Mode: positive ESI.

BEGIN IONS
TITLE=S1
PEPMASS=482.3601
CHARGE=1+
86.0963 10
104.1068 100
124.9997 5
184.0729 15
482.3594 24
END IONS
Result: Likely the lipid LPC O-16:0 (C24H52NO6P, [M+H]+). Estimated probability 0.84. RT 622 s.

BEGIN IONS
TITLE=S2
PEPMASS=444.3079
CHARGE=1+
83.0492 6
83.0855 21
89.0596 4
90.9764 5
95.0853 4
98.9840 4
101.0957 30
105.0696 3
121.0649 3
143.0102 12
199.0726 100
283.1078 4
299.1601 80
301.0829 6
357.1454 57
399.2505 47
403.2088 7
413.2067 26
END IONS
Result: Neutral losses: C2H7N to 399.2505. Assigned ions: 399.2505 C18H40O7P+, 299.1601 C12H28O6P+, 199.0726 C6H16O5P+. C20H47NO7P+; most likely C20H43O7P as [M+NH4]+. No structure assigned. Estimated probability 0.81. RT 626 s.
Chance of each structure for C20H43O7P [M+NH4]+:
CCCCCCOCCOP(=O)(OCCOCCCC)OCCOCCCC (in silico) 10%
something else 90%

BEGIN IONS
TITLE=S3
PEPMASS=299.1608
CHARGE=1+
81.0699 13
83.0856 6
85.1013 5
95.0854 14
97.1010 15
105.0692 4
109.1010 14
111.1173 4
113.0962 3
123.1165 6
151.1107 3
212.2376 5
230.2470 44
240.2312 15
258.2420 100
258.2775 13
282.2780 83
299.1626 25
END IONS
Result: Tentative composition C12H28O6P+. A better scan would help confirm this. Some main peaks are unassigned, so the spectrum may be mixed. RT 622 s.
